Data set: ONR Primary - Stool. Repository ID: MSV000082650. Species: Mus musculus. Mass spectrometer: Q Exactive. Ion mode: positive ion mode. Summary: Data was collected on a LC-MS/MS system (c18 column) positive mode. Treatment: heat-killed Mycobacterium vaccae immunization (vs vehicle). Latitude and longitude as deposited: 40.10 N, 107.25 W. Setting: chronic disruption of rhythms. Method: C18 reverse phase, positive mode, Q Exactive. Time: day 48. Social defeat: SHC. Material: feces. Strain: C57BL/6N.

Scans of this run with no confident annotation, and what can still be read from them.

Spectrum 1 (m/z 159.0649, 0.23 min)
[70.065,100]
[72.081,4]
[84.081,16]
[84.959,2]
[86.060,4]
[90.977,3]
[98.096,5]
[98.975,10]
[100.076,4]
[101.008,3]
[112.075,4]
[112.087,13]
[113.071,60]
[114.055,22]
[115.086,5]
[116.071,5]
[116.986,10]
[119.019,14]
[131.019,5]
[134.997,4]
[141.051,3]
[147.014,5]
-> Fragments with one fitting formula: 114.055 C5H8NO2+, 113.071 C5H9N2O+. No confident formula. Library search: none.

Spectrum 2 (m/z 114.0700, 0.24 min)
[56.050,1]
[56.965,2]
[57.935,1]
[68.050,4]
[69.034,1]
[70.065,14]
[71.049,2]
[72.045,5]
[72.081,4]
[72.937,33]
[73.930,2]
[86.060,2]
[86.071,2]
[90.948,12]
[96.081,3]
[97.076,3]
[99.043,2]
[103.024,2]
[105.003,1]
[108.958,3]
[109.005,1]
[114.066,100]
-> No confident formula. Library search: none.

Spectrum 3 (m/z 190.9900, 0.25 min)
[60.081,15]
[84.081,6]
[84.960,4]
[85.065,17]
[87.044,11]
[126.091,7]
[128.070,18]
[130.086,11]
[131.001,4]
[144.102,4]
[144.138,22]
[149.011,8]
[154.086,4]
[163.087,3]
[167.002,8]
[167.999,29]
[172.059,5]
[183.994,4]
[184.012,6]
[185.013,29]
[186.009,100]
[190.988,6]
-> No confident formula. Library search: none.

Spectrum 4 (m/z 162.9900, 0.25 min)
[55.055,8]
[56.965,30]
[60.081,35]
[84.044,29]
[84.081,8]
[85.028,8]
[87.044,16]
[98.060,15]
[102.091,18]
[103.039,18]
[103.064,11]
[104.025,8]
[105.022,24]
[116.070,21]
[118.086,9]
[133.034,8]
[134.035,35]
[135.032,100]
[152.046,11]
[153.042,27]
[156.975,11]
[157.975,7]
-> No confident formula. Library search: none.

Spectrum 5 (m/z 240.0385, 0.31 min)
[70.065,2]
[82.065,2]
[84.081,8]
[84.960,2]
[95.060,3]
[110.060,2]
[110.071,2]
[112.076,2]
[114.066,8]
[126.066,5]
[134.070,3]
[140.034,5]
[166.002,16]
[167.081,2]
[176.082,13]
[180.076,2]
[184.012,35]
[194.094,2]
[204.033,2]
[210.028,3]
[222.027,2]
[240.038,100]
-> Fragments with one fitting formula: 126.066 C5H8N3O+, 114.066 C4H8N3O+. No confident formula. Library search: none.

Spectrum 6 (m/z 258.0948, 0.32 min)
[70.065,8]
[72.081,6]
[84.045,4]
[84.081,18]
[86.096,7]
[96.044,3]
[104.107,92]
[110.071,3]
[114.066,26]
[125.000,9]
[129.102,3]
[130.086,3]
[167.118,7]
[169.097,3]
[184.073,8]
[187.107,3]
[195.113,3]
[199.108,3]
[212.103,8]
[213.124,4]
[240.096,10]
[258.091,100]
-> Fragments with one fitting formula: 114.066 C4H8N3O+, 104.107 C5H14NO+, 86.096 C5H12N+, 84.081 C5H10N+, 72.081 C4H10N+, 70.065 C4H8N+. No confident formula. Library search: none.

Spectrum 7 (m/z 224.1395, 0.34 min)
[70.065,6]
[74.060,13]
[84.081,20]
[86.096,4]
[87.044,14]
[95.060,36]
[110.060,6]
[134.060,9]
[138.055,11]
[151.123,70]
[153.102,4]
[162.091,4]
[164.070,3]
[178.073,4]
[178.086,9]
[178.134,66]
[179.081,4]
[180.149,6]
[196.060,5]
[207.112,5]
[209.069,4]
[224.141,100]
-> Mass differences fit CH2O2 to 178.134. Tentative formulas, best first: C11H18N3O2+ 0.86. The first would be C11H17N3O2 as [M+H]+. Assuming C11H18N3O2+: fragments: 207.112 C11H15N2O2+, 180.149 C10H18N3+, 179.081 C9H11N2O2+, 178.134 C10H16N3+, 178.086 C10H12NO2+, 164.070 C9H10NO2+, 162.091 C10H12NO+, 153.102 C8H13N2O+, 151.123 C9H15N2+, 138.055 C7H8NO2+, 134.060 C8H8NO+, 110.060 C6H8NO+, 95.060 C5H7N2+, 87.044 C4H7O2+, 86.096 C5H12N+, 84.081 C5H10N+, 74.060 C3H8NO+, 70.065 C4H8N+. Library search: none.

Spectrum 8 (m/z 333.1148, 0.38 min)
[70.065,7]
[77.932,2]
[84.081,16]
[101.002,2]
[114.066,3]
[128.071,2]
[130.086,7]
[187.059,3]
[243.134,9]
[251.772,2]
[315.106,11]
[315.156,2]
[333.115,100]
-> Fragments with one fitting formula: 130.086 C6H12NO2+, 128.071 C6H10NO2+, 114.066 C4H8N3O+, 84.081 C5H10N+, 70.065 C4H8N+. No confident formula. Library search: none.

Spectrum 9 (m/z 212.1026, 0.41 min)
[70.065,20] C4H8N+ (loss of C5H6N2O3)
[72.081,3] C4H10N+ (loss of C5H4N2O3)
[84.081,10] C5H10N+ (loss of C4H4N2O3)
[87.044,35] C4H7O2+ (loss of C5H7N3O)
[98.060,4] C5H8NO+ (loss of C4H6N2O2)
[108.045,15] C6H6NO+ (loss of C3H8N2O2)
[109.076,5] C6H9N2+ (loss of C3H5NO3)
[110.071,4] C5H8N3+ (loss of C4H6O3)
[125.071,3] C6H9N2O+ (loss of C3H5NO2)
[126.055,38] C6H8NO2+ (loss of C3H6N2O)
[140.034,3] C6H6NO3+ (loss of C3H8N2)
[152.071,13] C8H10NO2+ (loss of CH4N2O)
[166.086,10]
[166.098,60] C8H12N3O+ (loss of CH2O2)
[168.065,10] C8H10NO3+ (loss of CH4N2)
[176.070,4]
[184.043,6]
[184.095,4]
[184.109,9] C8H14N3O2+ (loss of CO)
[194.081,55]
[195.113,4]
[212.104,100] C9H14N3O3+ precursor
-> Ion formula probably C9H14N3O3+. (p = 0.78)

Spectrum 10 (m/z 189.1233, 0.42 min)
[60.081,11] C3H10N+ (loss of C5H7NO3)
[70.065,9] C4H8N+ (loss of C4H9NO3)
[72.081,88] C4H10N+ (loss of C4H7NO3)
[83.049,8] C5H7O+ (loss of C3H10N2O2)
[84.081,54] C5H10N+ (loss of C3H7NO3)
[86.060,67] C4H8NO+ (loss of C4H9NO2)
[86.097,100] C5H12N+ (loss of C3H5NO3)
[87.044,10] C4H7O2+ (loss of C4H10N2O)
[100.076,68] C5H10NO+ (loss of C3H7NO2)
[112.076,9] C6H10NO+ (loss of C2H7NO2)
[114.066,13]
[114.091,37] C6H12NO+ (loss of C2H5NO2)
[126.091,31] C7H12NO+ (loss of CH5NO2)
[128.071,15] C6H10NO2+ (loss of C2H7NO)
[129.102,24] C6H13N2O+ (loss of C2H4O2)
[130.086,38] C6H12NO2+ (loss of C2H5NO)
[142.123,26]
[144.102,13] C7H14NO2+ (loss of CH3NO)
[144.138,28]
[171.150,34]
[184.013,12]
[189.123,9] C8H17N2O3+ precursor
-> Likely formula C8H16N2O3 ([M+H]+, ion C8H17N2O3+). (p = 0.87)

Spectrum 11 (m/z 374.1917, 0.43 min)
[58.066,100] C3H8N+
[70.065,12] C4H8N+
[84.045,9] C4H6NO+
[84.081,46] C5H10N+
[86.096,11] C5H12N+
[98.061,7] C5H8NO+
[102.055,8] C4H8NO2+
[116.070,10] C5H10NO2+
[128.070,8] C6H10NO2+
[129.102,12] C6H13N2O+
[130.087,26] C6H12NO2+
[134.060,40] C8H8NO+
[136.076,9] C8H10NO+
[162.054,7]
[180.065,14] C9H10NO3+ (loss of C7H18N2O4)
[203.080,9]
[221.093,28]
[239.104,11]
[267.097,35]
[289.139,32] C12H21N2O6+ (loss of C4H7NO)
[290.247,7]
[342.163,14]
-> Ion formula probably C16H28N3O7+. This ion alone may not settle the call. (p = 0.72)

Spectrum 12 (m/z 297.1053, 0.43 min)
[70.065,24] C4H8N+
[72.081,8] C4H10N+
[84.081,74] C5H10N+
[86.096,10] C5H12N+
[87.044,11] C4H7O2+
[110.071,22]
[125.070,8] C6H9N2O+ (loss of C5H9NaO5)
[126.092,7] C7H12NO+ (loss of C4H6NNaO5)
[130.086,12] C6H12NO2+ (loss of C5H6NNaO4)
[136.061,14]
[151.084,67] C6H12N2NaO+ (loss of C5H6O5)
[152.058,7]
[152.068,54] C6H11NNaO2+ (loss of C5H7NO4)
[163.087,11] C9H11N2O+ (loss of C2H7NaO5)
[168.066,7] C8H10NO3+ (loss of C3H8NNaO3)
[182.081,10] C9H12NO3+ (loss of C2H6NNaO3)
[197.089,100] C7H14N2NaO3+ (loss of C4H4O3)
[208.124,7]
[211.109,11]
[253.152,7]
[279.134,11]
[297.106,93] C11H18N2NaO6+ precursor
-> Likely formula C11H18N2O6 ([M+Na]+, ion C11H18N2NaO6+). Likely class: Carboxylic acids and derivatives. A better scan would help confirm this. (p = 0.86).
Candidates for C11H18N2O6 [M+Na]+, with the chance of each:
  CC(=O)NCCCC(NC(=O)CCC(=O)O)C(=O)O (in silico): 10%
  other: 90%

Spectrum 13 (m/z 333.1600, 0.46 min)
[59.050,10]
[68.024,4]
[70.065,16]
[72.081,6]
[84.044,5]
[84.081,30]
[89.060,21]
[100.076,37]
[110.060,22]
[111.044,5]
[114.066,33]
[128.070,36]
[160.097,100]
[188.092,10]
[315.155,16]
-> Fragments with one fitting formula: 160.097 C7H14NO3+, 128.070 C6H10NO2+, 114.066 C4H8N3O+, 110.060 C6H8NO+, 100.076 C5H10NO+, 89.060 C4H9O2+, 84.081 C5H10N+, 84.044 C4H6NO+, 72.081 C4H10N+, 70.065 C4H8N+, 59.050 C3H7O+. No confident formula. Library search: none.

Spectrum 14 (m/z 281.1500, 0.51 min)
[69.083,4]
[70.065,21] C4H8N+
[79.962,5]
[84.032,5]
[84.081,39] C5H10N+ (loss of C9H11NO4)
[87.044,31] C4H7O2+ (loss of C10H14N2O2)
[122.071,10]
[123.079,21]
[130.086,8] C6H12NO2+ (loss of C8H9NO2)
[177.102,8] C10H13N2O+ (loss of C4H8O3)
[195.112,22] C10H15N2O2+ (loss of C4H6O2)
[265.121,5]
[272.257,6]
[281.150,100] C14H21N2O4+ precursor
-> Ion formula probably C14H21N2O4+. A better scan would help confirm this. (p = 0.87).
Candidates, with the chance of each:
  C[N+](C)(C)CC(=O)NC(Cc1ccc(O)cc1)C(=O)O as [M]+: 30%
  Val-Tyr, CC(C)C(N)C(=O)NC(Cc1ccc(O)cc1)C(=O)O as [M+H]+: 8%
  other: 62%

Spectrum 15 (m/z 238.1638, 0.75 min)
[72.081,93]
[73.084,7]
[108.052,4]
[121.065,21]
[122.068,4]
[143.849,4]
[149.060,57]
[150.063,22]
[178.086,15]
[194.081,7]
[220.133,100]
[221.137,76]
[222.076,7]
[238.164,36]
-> Likely formula C13H20N2O2 ([M+H]+, ion C13H21N2O2+). Likely class: Benzene and substituted derivatives. The selected precursor is its M+1 isotope peak. (p = 0.90)

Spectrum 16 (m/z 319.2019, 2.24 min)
[84.081,12] C5H10N+
[86.097,9] C5H12N+
[102.984,6]
[148.113,25] C10H14N+ (loss of C8H13NO3)
[183.854,6]
[232.256,6]
[319.201,100] C18H27N2O3+ precursor
-> Ion formula probably C18H27N2O3+. A better scan would help confirm this. (p = 0.67)

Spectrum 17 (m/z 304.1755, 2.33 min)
[72.030,8]
[72.045,13] C3H6NO+
[72.081,13] C4H10N+
[118.050,100] C4H8NO3+ (loss of C10H18O3)
[188.070,7] C11H10NO2+ (loss of C3H16O4)
[205.098,7]
[232.960,6]
[235.765,8]
-> Ion formula probably C14H26NO6+. (p = 0.62).
Candidates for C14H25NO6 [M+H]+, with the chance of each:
  CC(C)(C)OC(=O)CN(CC(=O)O)CC(=O)OC(C)(C)C: 23%
  other: 77%

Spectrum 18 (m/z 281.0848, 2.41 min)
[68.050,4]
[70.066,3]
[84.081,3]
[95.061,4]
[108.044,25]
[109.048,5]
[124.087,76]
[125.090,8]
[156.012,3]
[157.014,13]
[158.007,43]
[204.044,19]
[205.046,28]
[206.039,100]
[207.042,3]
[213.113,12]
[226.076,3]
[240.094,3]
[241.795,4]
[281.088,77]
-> Fragments with one fitting formula: 124.087 C6H10N3+. No confident formula. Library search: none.

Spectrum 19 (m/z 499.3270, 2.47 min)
[58.066,5] C3H8N+
[72.081,5] C4H10N+
[84.081,9] C5H10N+
[107.049,5] C7H7O+
[112.112,100] C7H14N+
[116.926,4]
[122.926,4]
[129.139,49] C7H17N2+
[206.117,77] C12H16NO2+
[277.191,21] C16H25N2O2+
[499.327,68] C28H43N4O4+ precursor
-> Tentatively O=C(CCc1ccccc1O)NCCCNCCCCNCCCNC(=O)CCc1ccccc1O or a related isomer (C28H42N4O4, [M+H]+). Likely class: Phenols. (p = 0.51).
Candidates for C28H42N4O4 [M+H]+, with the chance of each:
  O=C(CCc1ccccc1O)NCCCNCCCCNCCCNC(=O)CCc1ccccc1O: 17%
  NCCCNCCCCN(CCCNC(=O)CCc1ccc(O)cc1)C(=O)CCc1ccc(O)cc1 (in silico): 7%
  O=C(CCc1ccc(O)cc1)NCCCNCCCCNCCCNC(=O)CCc1ccc(O)cc1: 4%
  other: 72%

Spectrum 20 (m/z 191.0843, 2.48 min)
[72.045,24] C3H6NO+ (loss of C4H9NOS)
[78.037,8] C2H8NS+ (loss of C5H7NO2)
[80.050,8] C5H6N+ (loss of C2H9NO2S)
[81.034,7] C5H5O+ (loss of C2H10N2OS)
[98.060,9] C5H8NO+ (loss of C2H7NOS)
[102.037,21] C4H8NS+ (loss of C3H7NO2)
[103.021,69] C4H7OS+ (loss of C3H8N2O)
[114.055,100] C5H8NO2+ (loss of C2H7NS)
[120.048,64] C4H10NOS+ (loss of C3H5NO)
[121.065,5]
[124.016,7]
[131.064,15] C5H11N2S+ (loss of C2H4O2)
[131.085,8]
[132.048,18] C5H10NOS+ (loss of C2H5NO)
[145.101,10]
[146.060,39]
[149.074,49] C5H13N2OS+ (loss of C2H2O)
[163.075,5]
[173.096,6]
[174.058,7] C7H12NO2S+ (loss of NH3)
[178.026,4]
[191.085,32] C7H15N2O2S+ precursor
-> Likely formula C7H14N2O2S ([M+H]+, ion C7H15N2O2S+). Likely class: Carboxylic acids and derivatives. (p = 0.87).
Candidates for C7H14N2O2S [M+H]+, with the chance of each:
  S-[2-(3-aminopropanoylamino)ethyl] ethanethioate, CC(=O)SCCNC(=O)CCN: 38%
  CC(=O)NCCC(=O)SCCN (in silico): 4%
  other: 58%

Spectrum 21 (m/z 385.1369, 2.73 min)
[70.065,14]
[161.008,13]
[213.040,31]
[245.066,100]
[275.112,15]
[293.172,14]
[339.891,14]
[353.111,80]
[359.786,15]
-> Mass differences fit CH4O to 353.111. Fragments with one fitting formula: 70.065 C4H8N+. Tentative formulas, best first: C15H26KN2O7+ 0.09. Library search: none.

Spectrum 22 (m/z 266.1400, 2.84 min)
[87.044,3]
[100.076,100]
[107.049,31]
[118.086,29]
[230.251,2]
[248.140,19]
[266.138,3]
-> Fragments with one fitting formula: 118.086 C5H12NO2+, 107.049 C7H7O+, 100.076 C5H10NO+. No confident formula. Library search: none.
